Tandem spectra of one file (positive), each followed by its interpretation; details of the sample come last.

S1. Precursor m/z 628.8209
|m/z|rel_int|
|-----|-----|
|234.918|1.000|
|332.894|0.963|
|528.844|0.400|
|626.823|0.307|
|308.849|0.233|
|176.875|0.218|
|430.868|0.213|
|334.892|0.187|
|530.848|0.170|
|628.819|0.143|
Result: Likely inorganic or metal-containing ion. Confidence 0.65. RT = 0.5 min

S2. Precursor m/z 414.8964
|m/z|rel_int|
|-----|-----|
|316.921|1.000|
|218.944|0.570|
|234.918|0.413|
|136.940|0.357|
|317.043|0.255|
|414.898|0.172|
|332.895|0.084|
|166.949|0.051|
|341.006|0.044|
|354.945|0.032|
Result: Likely inorganic or metal-containing ion. Confidence 0.80. RT = 0.5 min

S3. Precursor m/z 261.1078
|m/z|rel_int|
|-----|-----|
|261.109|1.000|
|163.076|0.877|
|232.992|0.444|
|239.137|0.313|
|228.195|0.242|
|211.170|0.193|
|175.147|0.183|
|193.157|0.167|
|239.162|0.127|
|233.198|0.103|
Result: Ion formula probably C13H18NaO4+. This ion alone may not settle the call. RT = 0.6 min

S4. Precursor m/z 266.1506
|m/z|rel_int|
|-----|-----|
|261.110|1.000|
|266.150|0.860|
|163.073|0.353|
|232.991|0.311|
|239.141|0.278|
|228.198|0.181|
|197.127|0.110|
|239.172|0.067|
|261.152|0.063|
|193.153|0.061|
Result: Ion formula probably C13H25KNO2+. This ion alone may not settle the call. Much of the strong signal is not assigned to this ion. RT = 0.6 min

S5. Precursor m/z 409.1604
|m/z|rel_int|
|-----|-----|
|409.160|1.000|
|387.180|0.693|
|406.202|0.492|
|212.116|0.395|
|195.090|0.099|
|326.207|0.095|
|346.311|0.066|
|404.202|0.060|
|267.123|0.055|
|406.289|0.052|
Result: Ion formula probably C22H26NaO6+. This ion alone may not settle the call. RT = 0.6 min

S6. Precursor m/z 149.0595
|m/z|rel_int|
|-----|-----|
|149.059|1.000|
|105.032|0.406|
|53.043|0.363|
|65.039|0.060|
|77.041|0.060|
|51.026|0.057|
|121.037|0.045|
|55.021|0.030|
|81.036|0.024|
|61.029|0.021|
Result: Tentatively 2-Hydroxyethyl benzoate, O=C(OCCO)c1ccccc1 (C9H10O3, [M+H-H2O]+). RT = 0.7 min

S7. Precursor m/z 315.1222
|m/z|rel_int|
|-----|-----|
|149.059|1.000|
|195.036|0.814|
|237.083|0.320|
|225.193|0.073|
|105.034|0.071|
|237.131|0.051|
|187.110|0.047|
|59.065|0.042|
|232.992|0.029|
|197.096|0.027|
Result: Ion formula C18H19O5+; adduct and structure open. This scan alone may not settle the call. Much of the strong signal is not assigned to this ion. RT = 0.7 min

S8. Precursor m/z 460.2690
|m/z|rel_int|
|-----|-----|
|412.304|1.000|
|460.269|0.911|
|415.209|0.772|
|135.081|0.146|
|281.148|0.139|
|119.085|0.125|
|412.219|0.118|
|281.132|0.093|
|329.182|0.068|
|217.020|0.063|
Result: Losses from the precursor: C2H7N to 415.209. Small ions: 135.081 C9H11O+, 119.085 C9H11+. Formula: undetermined. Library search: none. RT = 0.7 min

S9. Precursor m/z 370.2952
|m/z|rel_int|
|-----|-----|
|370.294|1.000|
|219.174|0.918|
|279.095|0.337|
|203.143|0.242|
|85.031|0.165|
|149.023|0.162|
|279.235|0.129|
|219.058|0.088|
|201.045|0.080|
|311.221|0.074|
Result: Ion formula probably C21H40NO4+. This spectrum alone may not be enough to confirm it. Much of the strong signal is not assigned to this ion. RT = 0.8 min

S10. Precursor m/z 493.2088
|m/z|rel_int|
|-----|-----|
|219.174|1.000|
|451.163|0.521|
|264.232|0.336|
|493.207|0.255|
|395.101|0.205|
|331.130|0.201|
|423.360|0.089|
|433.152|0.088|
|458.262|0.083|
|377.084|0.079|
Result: Losses from the precursor: C3H6 to 451.163. Ranked ion formulas (unconfirmed): C26H29N4O6+ (67% of fragment height). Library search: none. RT = 0.8 min

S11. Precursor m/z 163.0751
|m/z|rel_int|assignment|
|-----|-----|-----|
|105.033|1.000|C7H5O+ loss of C3H6O|
|163.074|0.727|C10H11O2+ precursor|
|53.042|0.319||
|51.027|0.117||
|77.039|0.072|C6H5+ loss of C4H6O2|
|135.039|0.035||
|50.019|0.035||
Result: Ion formula probably C10H11O2+. Possibly formed in the source. Confidence 0.71. RT = 0.9 min

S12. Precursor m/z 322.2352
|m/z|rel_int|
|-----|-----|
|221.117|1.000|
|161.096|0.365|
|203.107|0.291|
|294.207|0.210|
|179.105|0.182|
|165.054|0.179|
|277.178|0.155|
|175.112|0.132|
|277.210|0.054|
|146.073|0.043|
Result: Ion formula probably C17H33NNaO3+. This scan alone may not settle the call. RT = 1.0 min

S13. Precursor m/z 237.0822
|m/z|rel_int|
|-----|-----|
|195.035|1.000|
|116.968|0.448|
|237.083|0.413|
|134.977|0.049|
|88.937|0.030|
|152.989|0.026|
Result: Likely calcium adduct ion: CaC8H21O3S+. Confidence 0.93. RT = 1.0 min

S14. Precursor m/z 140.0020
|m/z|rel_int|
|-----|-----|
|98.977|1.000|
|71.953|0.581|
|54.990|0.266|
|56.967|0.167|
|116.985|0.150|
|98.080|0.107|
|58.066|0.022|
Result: Likely inorganic or metal-containing ion. Confidence 0.80. RT = 1.1 min

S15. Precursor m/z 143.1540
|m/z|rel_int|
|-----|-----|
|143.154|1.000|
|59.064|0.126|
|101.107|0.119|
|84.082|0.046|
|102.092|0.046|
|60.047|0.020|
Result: Ion C8H19N2+, likely [M+H]+ of C8H18N2; structure open. RT = 1.1 min

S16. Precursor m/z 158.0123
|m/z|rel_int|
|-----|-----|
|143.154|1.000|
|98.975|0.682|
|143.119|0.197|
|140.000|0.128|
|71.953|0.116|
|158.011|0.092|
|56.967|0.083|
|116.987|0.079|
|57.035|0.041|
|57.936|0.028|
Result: Likely inorganic or metal-containing ion. This scan alone may not settle the call. Confidence 0.70. RT = 1.1 min

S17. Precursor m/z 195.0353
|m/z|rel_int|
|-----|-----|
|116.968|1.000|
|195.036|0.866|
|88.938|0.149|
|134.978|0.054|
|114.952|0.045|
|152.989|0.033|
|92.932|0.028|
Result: Likely inorganic or metal-containing ion. Confidence 0.80. RT = 1.1 min

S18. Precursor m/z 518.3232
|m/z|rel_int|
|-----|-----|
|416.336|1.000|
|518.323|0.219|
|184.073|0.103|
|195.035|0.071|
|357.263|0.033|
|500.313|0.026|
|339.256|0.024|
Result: Ion formula probably C26H49NO7P+. RT = 1.1 min

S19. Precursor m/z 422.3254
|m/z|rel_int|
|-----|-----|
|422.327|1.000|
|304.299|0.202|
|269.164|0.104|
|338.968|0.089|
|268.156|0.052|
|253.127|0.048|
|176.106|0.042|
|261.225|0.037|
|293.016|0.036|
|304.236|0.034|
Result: Ion formula probably C25H44NO4+. This scan alone may not settle the call. RT = 1.1 min

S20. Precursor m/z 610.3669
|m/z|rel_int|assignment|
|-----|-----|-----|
|494.323|1.000|C24H49NO7P+|
|610.367|0.584|C29H57NO10P+ precursor|
|184.073|0.444|C5H15NO4P+|
|476.312|0.087|C24H47NO6P+|
|422.327|0.039||
|494.429|0.027||
Result: Probably PC 21:1;O2, C29H56NO10P, as [M+H]+. This scan alone may not settle the call. Confidence 0.71. RT = 1.1 min

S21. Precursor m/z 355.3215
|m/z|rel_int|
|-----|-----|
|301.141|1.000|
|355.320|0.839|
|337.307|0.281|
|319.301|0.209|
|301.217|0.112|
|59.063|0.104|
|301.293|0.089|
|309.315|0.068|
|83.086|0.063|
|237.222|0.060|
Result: Ion formula probably C22H43O3+. This scan alone may not settle the call. RT = 1.2 min

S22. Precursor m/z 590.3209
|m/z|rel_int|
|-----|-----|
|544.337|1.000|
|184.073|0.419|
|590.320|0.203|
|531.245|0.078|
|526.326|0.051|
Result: Ion formula probably C30H50NNaO7P+. RT = 1.2 min

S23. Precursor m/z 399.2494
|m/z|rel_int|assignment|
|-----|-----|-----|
|399.246|1.000|C18H40O7P+ precursor|
|299.161|0.460|C12H28O6P+ (*OP(=O)(OCCOCCCC)OCCOCCCC)|
|199.072|0.443|C6H16O5P+|
|59.064|0.171||
|338.964|0.162||
|85.030|0.160||
|297.127|0.128||
|143.009|0.063||
|274.975|0.053||
|256.970|0.051||
Result: Likely Tri(butoxyethyl)phosphate, CCCCOCCOP(=O)(OCCOCCCC)OCCOCCCC (C18H39O7P, [M+H]+). Class: Organic phosphoric acids and derivatives. Confidence 0.86. RT = 1.2 min.
Structure candidates for C18H39O7P [M+H]+, most likely first: Tri(butoxyethyl)phosphate, CCCCOCCOP(=O)(OCCOCCCC)OCCOCCCC: 0.86; something else: 0.14

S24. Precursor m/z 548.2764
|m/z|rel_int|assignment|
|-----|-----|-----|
|385.272|1.000||
|526.290|0.580||
|548.273|0.202|C27H44NNaO7P+ precursor|
|478.319|0.131||
|505.231|0.058|C25H39NaO7P+ loss of C2H5N|
|407.256|0.026||
|526.421|0.026||
|508.280|0.025||
Result: A weak lead: LPE 22:6, C27H44NO7P, [M+Na]+. This ion alone may not settle the call. Confidence 0.69. RT = 1.3 min

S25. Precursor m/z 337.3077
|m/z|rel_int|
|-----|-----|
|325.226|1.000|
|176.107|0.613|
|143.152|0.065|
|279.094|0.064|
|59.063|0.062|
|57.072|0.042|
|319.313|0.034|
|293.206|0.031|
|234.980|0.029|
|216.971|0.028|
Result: Ion formula probably C22H41O2+. Possibly formed in the source. Much of the strong signal is not assigned to this ion. RT = 1.3 min

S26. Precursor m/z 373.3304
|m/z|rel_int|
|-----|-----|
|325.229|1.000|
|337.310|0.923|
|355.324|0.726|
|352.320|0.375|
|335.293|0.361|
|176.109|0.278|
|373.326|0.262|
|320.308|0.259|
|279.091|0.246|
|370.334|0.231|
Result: Ion formula probably C22H45O4+. Much of the strong signal is not assigned to this ion. RT = 1.3 min

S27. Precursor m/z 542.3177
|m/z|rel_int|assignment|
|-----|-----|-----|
|361.274|1.000|C23H37O3+|
|448.340|0.960|C25H47NNaO4+ loss of CH3O3P|
|542.321|0.811|C26H50NNaO7P+ precursor|
|502.291|0.580||
|483.247|0.253|C23H41NaO7P+ loss of C3H9N|
|146.981|0.087||
|337.269|0.074||
|203.178|0.036||
|330.278|0.036||
|355.322|0.034||
Result: Ion C26H50NNaO7P+, likely [M+Na]+ of C26H50NO7P; structure open. This scan alone may not settle the call. Confidence 0.72. RT = 1.3 min

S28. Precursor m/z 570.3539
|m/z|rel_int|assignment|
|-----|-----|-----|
|544.336|1.000|C28H51NO7P+ loss of C2H2|
|570.354|0.636|C30H53NO7P+ precursor|
|184.073|0.612|C5H15NO4P+|
|520.340|0.345|C26H51NO7P+ loss of C4H2|
|558.294|0.172||
|526.330|0.064|C28H49NO6P+ loss of C2H4O|
|502.328|0.043|C26H49NO6P+ loss of C4H4O|
|499.220|0.039||
|558.264|0.032||
|552.332|0.023||
Result: Ion formula probably C30H53NO7P+. Class: Glycerophospholipids. Confidence 0.74. RT = 1.4 min

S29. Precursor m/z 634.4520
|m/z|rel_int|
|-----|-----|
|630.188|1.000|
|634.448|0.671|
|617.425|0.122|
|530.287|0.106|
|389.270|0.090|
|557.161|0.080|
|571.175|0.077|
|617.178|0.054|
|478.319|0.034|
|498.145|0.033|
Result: Ion formula C33H64NO10+; adduct and structure open. This scan alone may not settle the call. Much of the strong signal is not assigned to this ion. RT = 1.4 min

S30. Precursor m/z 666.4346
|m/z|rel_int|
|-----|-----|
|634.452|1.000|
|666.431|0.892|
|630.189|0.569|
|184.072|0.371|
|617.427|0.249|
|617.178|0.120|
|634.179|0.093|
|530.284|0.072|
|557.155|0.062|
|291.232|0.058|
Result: Ion formula probably C33H65NO10P+. This scan alone may not settle the call. RT = 1.4 min

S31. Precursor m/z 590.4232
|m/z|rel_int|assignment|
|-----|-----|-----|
|590.424|1.000|C31H60NO9+ precursor|
|546.398|0.467|C29H56NO8+ loss of C2H4O|
|546.356|0.278||
|573.400|0.247|C31H57O9+ loss of NH3|
|529.371|0.198|C29H53O8+ loss of C2H7NO|
|184.073|0.114|C9H12O4+•|
|291.232|0.097|C19H31O2+|
|496.339|0.057|C28H48O7+•|
|247.205|0.043|C17H27O+|
|447.257|0.040|C22H39O9+|
Result: Ion formula probably C31H60NO9+. Confidence 0.78. RT = 1.5 min

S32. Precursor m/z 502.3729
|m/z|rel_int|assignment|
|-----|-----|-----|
|502.372|1.000|C27H52NO7+ precursor|
|485.347|0.608|C27H49O7+ loss of NH3|
|359.205|0.252|C18H31O7+|
|291.231|0.121||
|461.283|0.085||
|165.090|0.066|C10H13O2+|
|247.206|0.062|C17H27O+|
|361.274|0.055||
|177.111|0.047||
|400.343|0.046|C23H46NO4+|
Result: Ion C27H52NO7+, likely [M+NH4]+ of C27H48O7; structure open. Class: Benzene and substituted derivatives. Confidence 0.88. RT = 1.5 min.
Structure candidates for C27H48O7 [M+NH4]+, most likely first: CCCCCCC(C)(C)c1ccc(OCCOCCOCCOCCOCCOCCO)cc1: 0.13; CCCCCCCCCc1ccc(OCCOCCOCCOCCOCCOCCO)cc1: 0.12; something else: 0.75

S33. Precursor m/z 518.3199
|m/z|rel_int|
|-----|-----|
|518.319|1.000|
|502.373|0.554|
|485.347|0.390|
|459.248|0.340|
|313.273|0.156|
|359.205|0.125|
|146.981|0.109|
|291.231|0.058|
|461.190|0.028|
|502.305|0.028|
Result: Ion formula C24H50NNaO7P+; adduct and structure open. RT = 1.5 min

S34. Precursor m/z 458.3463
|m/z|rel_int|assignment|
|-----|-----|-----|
|441.320|1.000|C25H45O6+ loss of NH3|
|458.346|0.999|C25H48NO6+ precursor|
|315.180|0.659|C16H27O6+|
|450.355|0.387||
|451.361|0.278||
|165.091|0.150|C10H13O2+|
|291.229|0.127||
|247.205|0.080|C17H27O+|
|209.115|0.066||
|408.985|0.055||
Result: Ion C25H48NO6+, likely [M+NH4]+ of C25H44O6; structure open. This scan alone may not settle the call. Confidence 0.87. RT = 1.5 min.
Structure candidates for C25H44O6 [M+NH4]+, most likely first: CCCCCCCCCc1ccc(OCCOCCOCCOCCOCCO)cc1: 0.16; CCCCCCC(C)(C)c1ccc(OCCOCCOCCOCCOCCO)cc1: 0.05; something else: 0.79

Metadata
Sample origin: Rattus norvegicus
Study design: Rats received bilateral rotator cuff tears of the supraspinatus muscle. Muscle lipidomes were profiled at 0, 10, 30 and 60 days after surgery to follow changes over time.
Preparation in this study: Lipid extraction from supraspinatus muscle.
Sample metadata: material: supraspinatus muscle; time: 60 days after surgery; health: rotator cuff tear; setting: right shoulder
Dataset: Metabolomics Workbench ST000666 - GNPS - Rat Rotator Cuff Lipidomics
Tags: Metabolomics Workbench, ST000666, MS analysis
